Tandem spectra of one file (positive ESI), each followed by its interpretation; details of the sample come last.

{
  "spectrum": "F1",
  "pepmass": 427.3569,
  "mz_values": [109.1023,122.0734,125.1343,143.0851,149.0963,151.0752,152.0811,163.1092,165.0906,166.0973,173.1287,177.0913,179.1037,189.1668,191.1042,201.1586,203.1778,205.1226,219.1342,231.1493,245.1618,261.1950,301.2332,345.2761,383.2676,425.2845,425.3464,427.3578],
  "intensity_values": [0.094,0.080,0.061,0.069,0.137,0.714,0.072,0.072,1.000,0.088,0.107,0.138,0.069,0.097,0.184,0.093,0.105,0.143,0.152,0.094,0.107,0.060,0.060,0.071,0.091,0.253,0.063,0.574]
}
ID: Small ions: 165.0906 C10H13O2+, 151.0752 C9H11O2+, 143.0851 C11H11+. Formula candidates: C29H47O2+ (23% of fragment height). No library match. RT = 606 s

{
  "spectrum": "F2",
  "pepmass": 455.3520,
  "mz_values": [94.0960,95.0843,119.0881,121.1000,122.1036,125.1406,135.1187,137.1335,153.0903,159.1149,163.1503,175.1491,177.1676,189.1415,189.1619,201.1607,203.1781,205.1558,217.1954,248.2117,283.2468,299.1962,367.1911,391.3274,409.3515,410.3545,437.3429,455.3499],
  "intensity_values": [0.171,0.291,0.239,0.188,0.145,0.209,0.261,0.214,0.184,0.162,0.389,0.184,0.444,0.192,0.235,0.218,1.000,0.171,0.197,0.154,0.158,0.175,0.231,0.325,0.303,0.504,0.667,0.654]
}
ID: Ion formula C30H47O3+; adduct and structure open. RT = 600 s

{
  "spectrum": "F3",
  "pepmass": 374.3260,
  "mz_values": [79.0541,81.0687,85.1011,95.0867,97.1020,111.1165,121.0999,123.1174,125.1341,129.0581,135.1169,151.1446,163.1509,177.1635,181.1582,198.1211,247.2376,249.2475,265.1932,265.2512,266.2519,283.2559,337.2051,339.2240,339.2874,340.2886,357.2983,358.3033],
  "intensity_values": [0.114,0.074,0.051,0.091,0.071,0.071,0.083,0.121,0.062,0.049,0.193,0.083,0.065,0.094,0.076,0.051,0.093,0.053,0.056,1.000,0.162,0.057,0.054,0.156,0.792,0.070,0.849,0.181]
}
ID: Probably MG 18:1, C21H40O4, as [M+NH4]+. (p = 0.89). RT = 591 s.
Assigned peaks: 357.2983 C21H41O4+ (loss of NH3); 339.2874 C21H39O3+ (loss of H2O + NH3); 265.2512 C18H33O+ (loss of C3H11NO3); 181.1582 C12H21O+ (loss of C9H23NO3); 177.1635 C13H21+ (loss of C8H23NO4); 135.1169 C10H15+; 121.0999 C9H13+; 111.1165 C8H15+; 85.1011 C6H13+; 81.0687 C6H9+; 79.0541 C6H7+

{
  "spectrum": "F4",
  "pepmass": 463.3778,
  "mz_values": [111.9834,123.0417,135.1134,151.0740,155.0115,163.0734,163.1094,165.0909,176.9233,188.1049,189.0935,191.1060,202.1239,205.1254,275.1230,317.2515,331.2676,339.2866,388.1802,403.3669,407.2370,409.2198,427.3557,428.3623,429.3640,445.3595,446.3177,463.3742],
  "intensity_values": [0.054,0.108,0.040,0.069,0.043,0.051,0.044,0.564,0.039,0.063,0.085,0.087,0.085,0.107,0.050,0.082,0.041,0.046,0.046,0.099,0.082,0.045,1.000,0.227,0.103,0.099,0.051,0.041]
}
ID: Likely formula C29H50O4 ([M+H]+, ion C29H51O4+). A better scan would help confirm this. (p = 0.70). RT = 604 s.
Assigned peaks: 463.3742 C29H51O4+ (precursor); 428.3623 C29H48O2+•; 427.3557 C29H47O2+ (loss of 2 H2O); 191.1060 C12H15O2+; 165.0909 C10H13O2+; 151.0740 C9H11O2+

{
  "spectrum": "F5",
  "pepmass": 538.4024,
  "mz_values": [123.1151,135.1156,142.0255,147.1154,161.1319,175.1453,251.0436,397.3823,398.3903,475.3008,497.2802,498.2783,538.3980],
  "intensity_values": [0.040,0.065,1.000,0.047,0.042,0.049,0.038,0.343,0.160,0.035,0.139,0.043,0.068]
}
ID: Losses from the precursor: C2H8NO4P to 397.3823. Formula: undetermined. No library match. RT = 593 s

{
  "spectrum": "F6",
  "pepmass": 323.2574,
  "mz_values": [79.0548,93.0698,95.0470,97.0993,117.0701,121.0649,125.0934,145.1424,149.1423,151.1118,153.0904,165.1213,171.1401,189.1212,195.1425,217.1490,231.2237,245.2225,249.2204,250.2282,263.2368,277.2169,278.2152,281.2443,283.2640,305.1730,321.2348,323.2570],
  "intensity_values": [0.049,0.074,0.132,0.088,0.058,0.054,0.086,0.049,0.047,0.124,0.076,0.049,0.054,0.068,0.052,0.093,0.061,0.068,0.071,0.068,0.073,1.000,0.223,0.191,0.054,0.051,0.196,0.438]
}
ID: Likely formula C20H34O3 ([M+H]+, ion C20H35O3+). RT = 592 s

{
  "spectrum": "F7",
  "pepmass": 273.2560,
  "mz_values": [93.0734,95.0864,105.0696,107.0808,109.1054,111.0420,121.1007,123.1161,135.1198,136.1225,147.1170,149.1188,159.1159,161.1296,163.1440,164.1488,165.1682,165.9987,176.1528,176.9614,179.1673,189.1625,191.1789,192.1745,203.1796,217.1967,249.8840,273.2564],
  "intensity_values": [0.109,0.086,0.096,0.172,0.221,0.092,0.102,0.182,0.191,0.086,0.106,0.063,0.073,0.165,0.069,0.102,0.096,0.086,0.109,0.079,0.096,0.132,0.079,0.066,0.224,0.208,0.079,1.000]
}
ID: Best ion formula, uncertain: C20H33+. A better scan would help confirm this. RT = 603 s

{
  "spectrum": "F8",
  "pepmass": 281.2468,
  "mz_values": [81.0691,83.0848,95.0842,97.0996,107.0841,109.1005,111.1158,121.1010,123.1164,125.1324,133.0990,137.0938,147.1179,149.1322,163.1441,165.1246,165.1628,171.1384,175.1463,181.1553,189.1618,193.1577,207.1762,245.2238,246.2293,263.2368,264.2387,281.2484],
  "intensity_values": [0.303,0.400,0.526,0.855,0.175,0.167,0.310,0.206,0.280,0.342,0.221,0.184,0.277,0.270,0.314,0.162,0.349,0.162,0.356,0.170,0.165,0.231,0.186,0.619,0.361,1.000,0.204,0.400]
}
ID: Ion formula C18H33O2+; adduct and structure open. A better scan would help confirm this. RT = 591 s

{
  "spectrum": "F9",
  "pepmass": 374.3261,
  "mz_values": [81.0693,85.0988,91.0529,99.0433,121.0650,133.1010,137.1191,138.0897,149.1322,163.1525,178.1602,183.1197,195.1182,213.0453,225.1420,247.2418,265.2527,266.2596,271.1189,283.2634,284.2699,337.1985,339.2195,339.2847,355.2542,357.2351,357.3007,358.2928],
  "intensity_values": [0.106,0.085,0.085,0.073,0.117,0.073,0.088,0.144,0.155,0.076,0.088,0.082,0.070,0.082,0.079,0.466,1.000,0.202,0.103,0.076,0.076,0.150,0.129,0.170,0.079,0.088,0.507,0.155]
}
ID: Best ion formula, uncertain: C21H44NO4+. RT = 592 s

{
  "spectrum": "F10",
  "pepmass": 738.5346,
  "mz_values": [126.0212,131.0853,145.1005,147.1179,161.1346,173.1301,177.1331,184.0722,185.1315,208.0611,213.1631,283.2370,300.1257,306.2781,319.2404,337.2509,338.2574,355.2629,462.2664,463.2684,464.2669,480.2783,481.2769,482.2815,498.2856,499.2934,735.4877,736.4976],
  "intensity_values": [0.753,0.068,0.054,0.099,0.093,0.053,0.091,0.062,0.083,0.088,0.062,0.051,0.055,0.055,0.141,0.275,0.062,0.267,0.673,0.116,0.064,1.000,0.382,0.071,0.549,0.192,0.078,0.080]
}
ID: Small ions: 145.1005 C11H13+, 131.0853 C10H11+. Formula: undetermined. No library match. RT = 597 s

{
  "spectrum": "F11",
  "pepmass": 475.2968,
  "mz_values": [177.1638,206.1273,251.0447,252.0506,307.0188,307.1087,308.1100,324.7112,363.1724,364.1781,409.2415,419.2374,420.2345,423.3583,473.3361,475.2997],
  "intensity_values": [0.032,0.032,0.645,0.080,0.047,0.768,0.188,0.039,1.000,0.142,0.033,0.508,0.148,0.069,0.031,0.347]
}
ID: Best ion formula, uncertain: C28H44O4P+. This spectrum alone may not be enough to confirm it. RT = 593 s

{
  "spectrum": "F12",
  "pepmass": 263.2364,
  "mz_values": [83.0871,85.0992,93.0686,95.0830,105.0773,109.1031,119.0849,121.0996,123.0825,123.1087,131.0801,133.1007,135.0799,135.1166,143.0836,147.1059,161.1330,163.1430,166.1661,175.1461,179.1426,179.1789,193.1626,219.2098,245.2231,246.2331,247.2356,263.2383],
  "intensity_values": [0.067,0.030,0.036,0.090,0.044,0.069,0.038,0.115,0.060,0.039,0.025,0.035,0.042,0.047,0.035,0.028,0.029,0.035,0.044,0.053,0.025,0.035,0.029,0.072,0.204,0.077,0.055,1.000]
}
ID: Small ions: 135.1166 C10H15+, 135.0799 C9H11O+, 133.1007 C10H13+, 119.0849 C9H11+. Formula: undetermined. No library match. RT = 590 s

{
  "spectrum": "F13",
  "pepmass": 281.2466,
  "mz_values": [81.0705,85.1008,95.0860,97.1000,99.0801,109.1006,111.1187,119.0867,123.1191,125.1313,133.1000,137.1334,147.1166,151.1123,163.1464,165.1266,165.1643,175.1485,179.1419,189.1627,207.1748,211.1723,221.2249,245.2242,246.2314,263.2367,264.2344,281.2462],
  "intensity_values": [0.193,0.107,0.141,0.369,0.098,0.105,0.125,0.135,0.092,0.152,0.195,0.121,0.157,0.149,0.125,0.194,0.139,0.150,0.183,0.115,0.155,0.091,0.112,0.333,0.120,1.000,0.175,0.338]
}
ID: Ion formula C18H33O2+; adduct and structure open. A better scan would help confirm this. (p = 0.97). RT = 592 s.
Assigned peaks: 281.2462 C18H33O2+ (precursor); 263.2367 C18H31O+ (loss of H2O); 221.2249 C16H29+ (loss of C2H4O2); 179.1419 C12H19O+ (loss of C6H14O); 165.1266 C11H17O+ (loss of C7H16O); 147.1166 C11H15+ (loss of C7H18O2); 133.1000 C10H13+ (loss of C8H20O2); 125.1313 C9H17+ (loss of C9H16O2); 109.1006 C8H13+ (loss of C10H20O2); 99.0801 C6H11O+ (loss of C12H22O); 97.1000 C7H13+ (loss of C11H20O2); 95.0860 C7H11+ (loss of C11H22O2); 85.1008 C6H13+ (loss of C12H20O2); 81.0705 C6H9+

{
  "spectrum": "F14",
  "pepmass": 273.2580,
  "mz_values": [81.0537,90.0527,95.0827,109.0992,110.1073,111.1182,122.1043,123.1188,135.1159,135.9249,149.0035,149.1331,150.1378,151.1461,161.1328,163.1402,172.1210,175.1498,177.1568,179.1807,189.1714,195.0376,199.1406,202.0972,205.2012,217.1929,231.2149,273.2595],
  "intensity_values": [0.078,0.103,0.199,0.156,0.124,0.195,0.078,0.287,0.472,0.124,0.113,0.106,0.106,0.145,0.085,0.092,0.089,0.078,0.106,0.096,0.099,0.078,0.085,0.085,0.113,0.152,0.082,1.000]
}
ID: Small ions: 135.1159 C10H15+. Formula: undetermined. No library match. RT = 603 s

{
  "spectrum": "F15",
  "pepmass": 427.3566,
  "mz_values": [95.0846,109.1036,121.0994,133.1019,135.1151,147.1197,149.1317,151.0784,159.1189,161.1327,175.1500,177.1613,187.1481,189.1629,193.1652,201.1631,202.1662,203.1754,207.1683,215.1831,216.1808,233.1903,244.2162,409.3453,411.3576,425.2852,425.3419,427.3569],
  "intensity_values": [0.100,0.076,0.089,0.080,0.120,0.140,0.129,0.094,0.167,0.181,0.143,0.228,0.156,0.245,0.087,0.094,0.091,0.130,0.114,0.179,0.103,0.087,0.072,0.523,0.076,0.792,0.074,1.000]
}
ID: Ion formula C29H47O2+; adduct and structure open. A better scan would help confirm this. RT = 595 s

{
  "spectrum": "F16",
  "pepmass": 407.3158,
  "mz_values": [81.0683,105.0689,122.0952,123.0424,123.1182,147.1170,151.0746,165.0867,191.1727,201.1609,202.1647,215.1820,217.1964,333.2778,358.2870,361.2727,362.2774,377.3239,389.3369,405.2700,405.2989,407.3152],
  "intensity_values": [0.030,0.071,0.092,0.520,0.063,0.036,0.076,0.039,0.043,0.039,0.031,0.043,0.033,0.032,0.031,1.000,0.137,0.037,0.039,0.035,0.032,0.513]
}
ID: Losses from the precursor: C2H6O to 361.2727. Small ions: 105.0689 C8H9+. Formula: undetermined. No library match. RT = 605 s

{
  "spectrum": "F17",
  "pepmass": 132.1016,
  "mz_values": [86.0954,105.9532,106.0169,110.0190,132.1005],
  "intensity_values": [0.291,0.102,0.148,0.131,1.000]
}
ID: Likely formula C6H13NO2 ([M+H]+, ion C6H14NO2+). RT = 596 s

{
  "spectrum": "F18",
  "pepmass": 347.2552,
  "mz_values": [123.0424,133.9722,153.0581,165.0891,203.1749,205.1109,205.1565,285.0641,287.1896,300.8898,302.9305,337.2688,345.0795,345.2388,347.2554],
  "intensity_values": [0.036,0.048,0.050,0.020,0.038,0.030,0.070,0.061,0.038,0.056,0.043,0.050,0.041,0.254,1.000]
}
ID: Best ion formula, uncertain: C20H36NaO3+. This ion alone may not settle the call. RT = 606 s

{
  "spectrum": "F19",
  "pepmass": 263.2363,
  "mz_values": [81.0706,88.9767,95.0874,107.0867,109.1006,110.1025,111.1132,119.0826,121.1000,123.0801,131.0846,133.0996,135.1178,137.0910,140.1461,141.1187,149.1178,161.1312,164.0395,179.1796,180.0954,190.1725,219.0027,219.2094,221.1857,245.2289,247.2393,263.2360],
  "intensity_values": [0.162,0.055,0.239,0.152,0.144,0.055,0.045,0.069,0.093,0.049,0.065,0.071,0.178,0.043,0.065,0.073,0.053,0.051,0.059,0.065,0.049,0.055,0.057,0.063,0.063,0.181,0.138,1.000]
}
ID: Ion formula C18H31O+; adduct and structure open. May be an in-source fragment. RT = 591 s

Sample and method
Organism or sample type: Mus musculus
MS platform: maXis
Health: autism spectrum disorder model
Dataset: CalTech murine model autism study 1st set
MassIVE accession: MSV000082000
